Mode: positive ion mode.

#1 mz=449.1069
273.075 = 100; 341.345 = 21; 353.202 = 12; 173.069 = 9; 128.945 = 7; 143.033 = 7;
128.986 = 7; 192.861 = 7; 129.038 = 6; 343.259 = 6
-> Ion formula probably C21H21O11+. tR 362 s.
Fragment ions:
143.033 = C6H7O4+
273.075 = C15H13O5+ (loss of C6H8O6)

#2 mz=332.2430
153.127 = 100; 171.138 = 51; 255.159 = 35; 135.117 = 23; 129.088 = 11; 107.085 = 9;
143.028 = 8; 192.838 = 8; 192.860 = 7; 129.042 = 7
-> Composition C17H34NO5+; not identified further. A better scan would help confirm this. tR 368 s.
Fragment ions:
107.085 = C8H11+
135.117 = C10H15+ (loss of C7H19NO5)
153.127 = C10H17O+ (loss of C7H17NO4)
171.138 = C10H19O2+ (loss of C7H15NO3)
255.159 = C14H23O4+ (loss of C3H11NO)

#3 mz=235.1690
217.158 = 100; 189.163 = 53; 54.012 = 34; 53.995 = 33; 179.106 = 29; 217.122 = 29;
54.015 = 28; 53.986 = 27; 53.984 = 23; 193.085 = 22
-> Composition C15H23O2+; not identified further. Some main peaks are unassigned, so the spectrum may be mixed. tR 389 s.

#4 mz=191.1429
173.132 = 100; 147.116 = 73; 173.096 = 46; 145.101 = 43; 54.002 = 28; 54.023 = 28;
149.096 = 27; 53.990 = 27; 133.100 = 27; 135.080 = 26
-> Composition C13H19O+; not identified further. Some main peaks are unassigned, so the spectrum may be mixed. tR 405 s.

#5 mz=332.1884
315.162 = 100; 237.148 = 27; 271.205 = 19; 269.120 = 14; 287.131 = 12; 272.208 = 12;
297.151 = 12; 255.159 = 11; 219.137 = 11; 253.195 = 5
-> Likely formula C16H26O4S ([M+NH4]+, ion C16H30NO4S+). tR 421 s.
Fragment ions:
219.137 = C14H19O2+ (loss of C2H11NO2S)
237.148 = C14H21O3+ (loss of C2H9NOS)
255.159 = C14H23O4+ (loss of C2H7NS)
269.120 = C14H21O3S+ (loss of C2H9NO)
287.131 = C14H23O4S+ (loss of C2H7N)
297.151 = C16H25O3S+ (loss of H2O + NH3)
315.162 = C16H27O4S+ (loss of NH3)

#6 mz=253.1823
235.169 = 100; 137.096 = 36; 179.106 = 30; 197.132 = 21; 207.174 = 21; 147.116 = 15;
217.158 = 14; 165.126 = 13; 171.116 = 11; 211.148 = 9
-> No formula scored well. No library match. tR 446 s.

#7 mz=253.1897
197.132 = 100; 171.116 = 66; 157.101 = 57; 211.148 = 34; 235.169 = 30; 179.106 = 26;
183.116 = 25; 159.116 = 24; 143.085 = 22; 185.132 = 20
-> No formula scored well. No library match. tR 448 s.

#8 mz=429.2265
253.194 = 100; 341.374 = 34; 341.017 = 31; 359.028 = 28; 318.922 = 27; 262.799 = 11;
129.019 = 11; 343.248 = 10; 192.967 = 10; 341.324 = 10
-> Ion formula probably C25H33O6+. Some main peaks are unassigned, so the spectrum may be mixed. tR 450 s.

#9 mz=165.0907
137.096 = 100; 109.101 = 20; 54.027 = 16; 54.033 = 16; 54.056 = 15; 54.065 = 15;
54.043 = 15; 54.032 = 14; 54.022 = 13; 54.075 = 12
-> Composition C10H13O2+; not identified further. Some main peaks are unassigned, so the spectrum may be mixed. tR 452 s.

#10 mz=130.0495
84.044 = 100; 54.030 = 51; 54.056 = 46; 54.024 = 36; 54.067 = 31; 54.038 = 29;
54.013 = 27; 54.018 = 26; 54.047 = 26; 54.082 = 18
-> Composition C5H8NO3+; not identified further. A better scan would help confirm this. tR 452 s.

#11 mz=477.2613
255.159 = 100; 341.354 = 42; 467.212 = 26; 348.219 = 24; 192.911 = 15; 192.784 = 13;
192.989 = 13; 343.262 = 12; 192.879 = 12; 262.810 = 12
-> Mass differences fit C5H7NO3 to 348.219. No formula scored well. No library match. tR 454 s.

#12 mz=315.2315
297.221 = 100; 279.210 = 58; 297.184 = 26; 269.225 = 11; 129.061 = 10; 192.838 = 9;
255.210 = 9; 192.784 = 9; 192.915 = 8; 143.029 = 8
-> Composition C21H31O2+; not identified further. tR 460 s.
Possible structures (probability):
30% Alfaxalone, CC(=O)C1CCC2C3CCC4CC(O)CCC4(C)C3C(=O)CC12C as [M+H-H2O]+
9% 7-Dehydropregnenolone, CC(=O)C1CCC2C3=CC=C4CC(O)CCC4(C)C3CCC12C as [M+H]+
61% none of these
Fragment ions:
255.210 = C19H27+ (loss of C2H4O2)
269.225 = C20H29+ (loss of CH2O2)
279.210 = C21H27+ (loss of 2 H2O)
297.221 = C21H29O+ (loss of H2O)

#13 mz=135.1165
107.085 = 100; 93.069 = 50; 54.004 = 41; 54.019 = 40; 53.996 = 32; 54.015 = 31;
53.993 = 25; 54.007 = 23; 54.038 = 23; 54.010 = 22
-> Composition C10H15+; not identified further. May be an in-source fragment. Some main peaks are unassigned, so the spectrum may be mixed. tR 465 s.

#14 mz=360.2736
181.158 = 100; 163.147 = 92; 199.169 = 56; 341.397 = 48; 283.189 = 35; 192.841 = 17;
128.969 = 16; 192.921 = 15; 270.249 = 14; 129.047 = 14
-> Likely formula C19H37NO5 ([M+H]+, ion C19H38NO5+). tR 472 s.
Fragment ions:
163.147 = C12H19+ (loss of C7H19NO5)
181.158 = C12H21O+ (loss of C7H17NO4)
199.169 = C12H23O2+ (loss of C7H15NO3)
283.189 = C16H27O4+ (loss of C3H11NO)

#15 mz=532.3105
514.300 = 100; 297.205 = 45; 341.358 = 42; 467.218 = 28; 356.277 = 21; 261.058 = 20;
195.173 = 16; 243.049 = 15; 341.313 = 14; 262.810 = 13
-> Ion formula probably C26H46NO10+. tR 533 s.

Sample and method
Organism: Homo sapiens
Instrument: LTQ Orbitrap
Treatment: blueberry (Vaccinium corymbosum) supplement
Material: urine
Time: 0 min
Method: positive ionization, DDA, LTQ Orbitrap
Title: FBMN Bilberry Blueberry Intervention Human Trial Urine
